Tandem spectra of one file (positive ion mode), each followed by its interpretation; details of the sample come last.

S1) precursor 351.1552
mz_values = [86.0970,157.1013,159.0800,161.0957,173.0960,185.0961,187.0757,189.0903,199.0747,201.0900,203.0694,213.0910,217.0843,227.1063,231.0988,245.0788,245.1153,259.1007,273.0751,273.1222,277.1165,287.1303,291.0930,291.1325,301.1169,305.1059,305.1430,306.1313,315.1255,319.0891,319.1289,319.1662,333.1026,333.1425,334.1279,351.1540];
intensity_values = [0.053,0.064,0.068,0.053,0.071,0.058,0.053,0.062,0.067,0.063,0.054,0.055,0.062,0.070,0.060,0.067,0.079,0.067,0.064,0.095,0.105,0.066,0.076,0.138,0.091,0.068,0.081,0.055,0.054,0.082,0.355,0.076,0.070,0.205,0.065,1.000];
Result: Neutral losses: CH4O to 319.1289. Ion formula probably C17H23N2O6+. A better scan would help confirm this. Elutes at 4.1 min.

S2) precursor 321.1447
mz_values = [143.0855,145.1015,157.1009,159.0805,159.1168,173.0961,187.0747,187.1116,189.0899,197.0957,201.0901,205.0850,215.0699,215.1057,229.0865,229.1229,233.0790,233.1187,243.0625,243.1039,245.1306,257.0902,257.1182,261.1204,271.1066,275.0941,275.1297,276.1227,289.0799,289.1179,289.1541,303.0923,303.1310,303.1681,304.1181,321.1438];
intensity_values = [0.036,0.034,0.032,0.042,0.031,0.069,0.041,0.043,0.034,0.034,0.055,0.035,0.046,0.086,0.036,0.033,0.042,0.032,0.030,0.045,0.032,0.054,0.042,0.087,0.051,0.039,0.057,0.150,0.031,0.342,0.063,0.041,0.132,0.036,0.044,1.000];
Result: Neutral losses: NH3 to 304.1181. Ion formula C16H21N2O5+; adduct and structure open. A better scan would help confirm this. Elutes at 4.1 min.

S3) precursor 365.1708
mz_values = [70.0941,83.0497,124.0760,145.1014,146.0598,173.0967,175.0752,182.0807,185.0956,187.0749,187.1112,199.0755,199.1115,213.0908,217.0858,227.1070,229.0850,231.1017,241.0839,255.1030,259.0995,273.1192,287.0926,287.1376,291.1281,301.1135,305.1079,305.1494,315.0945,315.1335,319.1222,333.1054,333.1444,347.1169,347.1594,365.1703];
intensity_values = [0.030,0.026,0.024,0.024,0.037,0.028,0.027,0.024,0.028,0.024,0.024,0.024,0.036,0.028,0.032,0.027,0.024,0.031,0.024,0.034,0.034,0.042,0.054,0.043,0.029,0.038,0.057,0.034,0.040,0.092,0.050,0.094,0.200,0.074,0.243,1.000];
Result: Neutral losses: CH4O to 333.1444, C2H4O2 to 305.1494. Fragments: 333.1444 C17H21N2O5+, 287.0926 C16H15O5+. Ion formula C18H25N2O6+; adduct and structure open. Elutes at 4.2 min.

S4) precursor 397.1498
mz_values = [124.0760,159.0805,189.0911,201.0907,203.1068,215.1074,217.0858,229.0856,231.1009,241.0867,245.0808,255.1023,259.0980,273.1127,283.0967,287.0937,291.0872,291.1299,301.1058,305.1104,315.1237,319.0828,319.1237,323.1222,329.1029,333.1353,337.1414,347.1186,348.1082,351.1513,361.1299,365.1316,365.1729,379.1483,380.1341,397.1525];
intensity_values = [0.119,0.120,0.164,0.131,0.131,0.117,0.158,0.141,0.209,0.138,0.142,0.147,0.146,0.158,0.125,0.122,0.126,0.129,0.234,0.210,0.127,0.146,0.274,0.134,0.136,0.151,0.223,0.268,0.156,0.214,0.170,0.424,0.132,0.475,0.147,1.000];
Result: Neutral losses: 2 H2O to 361.1299, CH2O2 + H2O to 333.1353. Likely formula C19H24O9 ([M+H]+, ion C19H25O9+). Elutes at 4.2 min.

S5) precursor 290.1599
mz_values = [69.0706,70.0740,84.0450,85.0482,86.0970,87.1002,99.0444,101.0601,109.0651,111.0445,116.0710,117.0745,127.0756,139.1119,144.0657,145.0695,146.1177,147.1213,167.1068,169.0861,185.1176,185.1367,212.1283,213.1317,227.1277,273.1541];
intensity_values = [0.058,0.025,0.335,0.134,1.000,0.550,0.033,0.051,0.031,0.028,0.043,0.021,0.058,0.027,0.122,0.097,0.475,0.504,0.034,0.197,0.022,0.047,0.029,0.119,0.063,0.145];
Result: Ion formula probably C13H24NO6+. Elutes at 4.3 min.

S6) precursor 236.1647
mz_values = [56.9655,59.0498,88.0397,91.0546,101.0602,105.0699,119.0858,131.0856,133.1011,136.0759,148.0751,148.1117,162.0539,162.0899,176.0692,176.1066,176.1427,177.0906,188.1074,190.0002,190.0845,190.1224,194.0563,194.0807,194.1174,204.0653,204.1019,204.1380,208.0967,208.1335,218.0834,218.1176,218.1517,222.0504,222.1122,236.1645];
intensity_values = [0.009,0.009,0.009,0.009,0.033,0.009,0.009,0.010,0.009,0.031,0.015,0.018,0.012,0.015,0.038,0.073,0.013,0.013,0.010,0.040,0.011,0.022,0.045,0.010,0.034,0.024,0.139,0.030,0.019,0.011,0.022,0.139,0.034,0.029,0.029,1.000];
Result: Neutral losses: CH4O to 204.1380, C3H6 to 194.1174, C2H6O to 190.1224. Likely formula C14H21NO2 ([M+H]+, ion C14H22NO2+). Elutes at 4.3 min.

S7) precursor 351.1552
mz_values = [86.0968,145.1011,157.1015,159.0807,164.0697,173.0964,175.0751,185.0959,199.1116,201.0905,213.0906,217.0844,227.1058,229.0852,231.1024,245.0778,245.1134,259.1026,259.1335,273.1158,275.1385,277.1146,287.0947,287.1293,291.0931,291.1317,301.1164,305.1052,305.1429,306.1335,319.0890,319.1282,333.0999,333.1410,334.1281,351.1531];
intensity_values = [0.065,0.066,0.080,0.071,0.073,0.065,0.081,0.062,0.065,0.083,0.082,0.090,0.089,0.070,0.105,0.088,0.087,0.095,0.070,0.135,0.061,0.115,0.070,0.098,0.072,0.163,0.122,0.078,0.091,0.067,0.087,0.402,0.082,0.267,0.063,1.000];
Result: Fragments with one fitting formula: 157.1015 C12H13+, 86.0968 C5H12N+. Possible markers: 86.0968 (leucine or isoleucine immonium). No formula scored well. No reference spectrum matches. Elutes at 4.3 min.

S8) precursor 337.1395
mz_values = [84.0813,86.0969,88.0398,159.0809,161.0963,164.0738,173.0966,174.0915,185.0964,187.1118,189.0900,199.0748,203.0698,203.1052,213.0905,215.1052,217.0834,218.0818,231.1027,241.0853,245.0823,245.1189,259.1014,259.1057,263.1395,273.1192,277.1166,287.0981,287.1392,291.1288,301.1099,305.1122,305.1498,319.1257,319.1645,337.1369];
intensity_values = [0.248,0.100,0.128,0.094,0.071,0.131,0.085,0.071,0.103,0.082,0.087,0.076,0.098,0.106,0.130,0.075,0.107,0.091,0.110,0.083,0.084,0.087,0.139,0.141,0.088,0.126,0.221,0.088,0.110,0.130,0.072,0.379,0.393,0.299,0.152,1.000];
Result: Neutral losses: C2H2O3 to 263.1395. Fragments with one fitting formula: 88.0398 C3H6NO2+, 86.0969 C5H12N+, 84.0813 C5H10N+. Possible markers: 86.0969 (leucine or isoleucine immonium), 84.0813 (lysine or pipecolate immonium). No formula scored well. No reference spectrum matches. Elutes at 4.3 min.

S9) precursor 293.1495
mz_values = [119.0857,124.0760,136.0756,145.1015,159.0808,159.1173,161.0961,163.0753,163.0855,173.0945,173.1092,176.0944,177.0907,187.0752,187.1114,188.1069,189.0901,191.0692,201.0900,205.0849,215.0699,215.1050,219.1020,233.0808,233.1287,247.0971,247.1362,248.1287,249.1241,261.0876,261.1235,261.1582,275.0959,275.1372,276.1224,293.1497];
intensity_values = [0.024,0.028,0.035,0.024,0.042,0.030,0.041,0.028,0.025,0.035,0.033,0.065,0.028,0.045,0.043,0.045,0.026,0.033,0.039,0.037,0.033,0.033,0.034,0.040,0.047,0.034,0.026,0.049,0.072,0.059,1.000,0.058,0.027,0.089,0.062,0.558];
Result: Neutral losses: CH4O to 261.1235. Likely formula C15H20N2O4 ([M+H]+, ion C15H21N2O4+). Elutes at 4.3 min.

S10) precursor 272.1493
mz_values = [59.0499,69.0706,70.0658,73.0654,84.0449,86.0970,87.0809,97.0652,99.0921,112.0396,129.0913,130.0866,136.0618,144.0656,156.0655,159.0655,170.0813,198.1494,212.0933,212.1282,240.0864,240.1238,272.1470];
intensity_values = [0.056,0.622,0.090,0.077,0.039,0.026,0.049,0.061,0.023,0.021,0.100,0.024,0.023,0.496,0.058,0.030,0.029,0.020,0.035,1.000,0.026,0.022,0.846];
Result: Neutral losses: C2H4O2 to 212.1282, C8H13NO5 to 69.0706. Fragments with one fitting formula: 144.0656 C6H10NO3+, 129.0913 C7H13O2+, 73.0654 C4H9O+. No formula scored well. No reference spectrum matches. Elutes at 4.3 min.

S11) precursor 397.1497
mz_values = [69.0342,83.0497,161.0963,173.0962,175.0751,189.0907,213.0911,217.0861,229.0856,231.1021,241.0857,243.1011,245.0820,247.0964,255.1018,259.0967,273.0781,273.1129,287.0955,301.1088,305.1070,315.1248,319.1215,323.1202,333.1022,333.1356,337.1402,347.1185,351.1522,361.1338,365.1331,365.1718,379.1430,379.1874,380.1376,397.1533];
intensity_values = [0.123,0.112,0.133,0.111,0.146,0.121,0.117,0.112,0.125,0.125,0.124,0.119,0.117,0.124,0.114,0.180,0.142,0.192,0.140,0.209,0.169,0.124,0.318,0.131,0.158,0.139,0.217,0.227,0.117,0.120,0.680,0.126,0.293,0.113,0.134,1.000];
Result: Neutral losses: CH2O2 + H2O to 333.1356, C6H12O6 to 217.0861. Fragments with one fitting formula: 173.0962 C12H13O+, 83.0497 C5H7O+. No formula scored well. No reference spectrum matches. Elutes at 4.3 min.

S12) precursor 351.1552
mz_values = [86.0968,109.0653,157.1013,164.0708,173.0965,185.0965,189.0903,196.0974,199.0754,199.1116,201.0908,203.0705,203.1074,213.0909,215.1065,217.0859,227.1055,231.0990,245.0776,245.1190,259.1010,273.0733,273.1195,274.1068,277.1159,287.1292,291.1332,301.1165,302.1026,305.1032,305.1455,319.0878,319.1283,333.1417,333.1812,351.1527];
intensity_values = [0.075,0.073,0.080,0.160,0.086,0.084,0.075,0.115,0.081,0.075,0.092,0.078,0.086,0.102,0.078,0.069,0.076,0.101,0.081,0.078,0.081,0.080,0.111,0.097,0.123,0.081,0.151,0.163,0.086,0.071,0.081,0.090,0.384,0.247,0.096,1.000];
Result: Fragments with one fitting formula: 157.1013 C12H13+, 109.0653 C7H9O+, 86.0968 C5H12N+. Possible markers: 86.0968 (leucine or isoleucine immonium). No formula scored well. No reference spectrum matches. Elutes at 4.4 min.

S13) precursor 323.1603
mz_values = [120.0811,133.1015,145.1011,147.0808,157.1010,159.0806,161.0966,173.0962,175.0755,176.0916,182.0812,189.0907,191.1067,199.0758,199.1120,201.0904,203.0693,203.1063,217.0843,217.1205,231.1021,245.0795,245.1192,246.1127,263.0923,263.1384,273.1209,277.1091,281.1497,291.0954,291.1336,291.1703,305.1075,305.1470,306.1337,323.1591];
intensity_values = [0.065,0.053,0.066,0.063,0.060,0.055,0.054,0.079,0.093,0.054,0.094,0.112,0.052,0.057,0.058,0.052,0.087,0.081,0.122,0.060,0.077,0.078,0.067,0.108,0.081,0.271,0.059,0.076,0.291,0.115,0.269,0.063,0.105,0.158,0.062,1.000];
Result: Neutral losses: NH3 to 306.1337, C2H2O to 281.1497, C8H13NO5 to 120.0811. Fragments with one fitting formula: 173.0962 C12H13O+, 145.1011 C11H13+, 120.0811 C8H10N+. Possible markers: 120.0811 (phenylalanine immonium). No formula scored well. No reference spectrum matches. Elutes at 4.5 min.

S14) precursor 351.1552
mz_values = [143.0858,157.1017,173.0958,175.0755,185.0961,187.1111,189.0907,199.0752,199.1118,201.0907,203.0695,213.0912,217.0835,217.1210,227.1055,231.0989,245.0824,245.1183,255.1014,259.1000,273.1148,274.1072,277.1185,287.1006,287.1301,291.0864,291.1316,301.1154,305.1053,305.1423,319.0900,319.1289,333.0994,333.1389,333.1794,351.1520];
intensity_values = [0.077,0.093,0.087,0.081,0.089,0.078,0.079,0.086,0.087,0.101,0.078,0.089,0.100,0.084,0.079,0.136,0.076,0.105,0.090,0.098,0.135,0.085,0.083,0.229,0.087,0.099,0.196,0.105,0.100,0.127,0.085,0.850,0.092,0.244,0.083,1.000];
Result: Neutral losses: CH4O to 319.1289. Fragments with one fitting formula: 157.1017 C12H13+, 143.0858 C11H11+. Ranked ion formulas (unconfirmed): C17H23N2O6+ (42% of fragment height). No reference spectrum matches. Elutes at 4.5 min.

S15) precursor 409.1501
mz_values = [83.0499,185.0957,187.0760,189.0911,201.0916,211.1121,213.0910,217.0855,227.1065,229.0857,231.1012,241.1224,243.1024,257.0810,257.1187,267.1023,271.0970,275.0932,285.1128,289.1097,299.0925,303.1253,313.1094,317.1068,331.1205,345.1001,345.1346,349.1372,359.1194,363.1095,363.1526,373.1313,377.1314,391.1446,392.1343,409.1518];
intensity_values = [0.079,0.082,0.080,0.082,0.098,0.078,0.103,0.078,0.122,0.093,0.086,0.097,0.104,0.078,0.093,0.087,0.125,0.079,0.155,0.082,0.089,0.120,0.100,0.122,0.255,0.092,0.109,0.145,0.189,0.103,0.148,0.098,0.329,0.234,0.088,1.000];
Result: Neutral losses: C2H6O to 363.1095, CH2O2 + H2O to 345.1346. Main product ions: 285.1128 C17H17O4+, 271.0970 C16H15O4+. Likely formula C20H24O9 ([M+H]+, ion C20H25O9+). Elutes at 4.5 min.

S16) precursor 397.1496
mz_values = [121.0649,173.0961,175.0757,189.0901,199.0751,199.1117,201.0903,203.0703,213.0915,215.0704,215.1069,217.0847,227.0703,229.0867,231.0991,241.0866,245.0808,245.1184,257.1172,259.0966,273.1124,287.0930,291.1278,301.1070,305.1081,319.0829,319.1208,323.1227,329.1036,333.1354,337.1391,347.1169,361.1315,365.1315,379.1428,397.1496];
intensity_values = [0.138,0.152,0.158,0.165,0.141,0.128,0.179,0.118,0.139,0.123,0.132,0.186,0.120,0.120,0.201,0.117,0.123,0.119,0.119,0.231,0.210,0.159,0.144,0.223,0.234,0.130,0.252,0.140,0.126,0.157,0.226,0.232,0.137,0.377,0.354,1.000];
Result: Neutral losses: CH2O2 + H2O to 333.1354. Ion formula C19H25O9+; adduct and structure open. A better scan would help confirm this. Elutes at 4.6 min.

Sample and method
Source given for the study: environmental samples
Study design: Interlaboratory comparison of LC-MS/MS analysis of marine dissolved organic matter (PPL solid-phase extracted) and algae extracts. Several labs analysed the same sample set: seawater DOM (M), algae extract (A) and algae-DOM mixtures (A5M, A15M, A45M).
This injection: extract: PPL solid-phase extraction; material: algae extract 45% in marine DOM; method: laboratory 7
Data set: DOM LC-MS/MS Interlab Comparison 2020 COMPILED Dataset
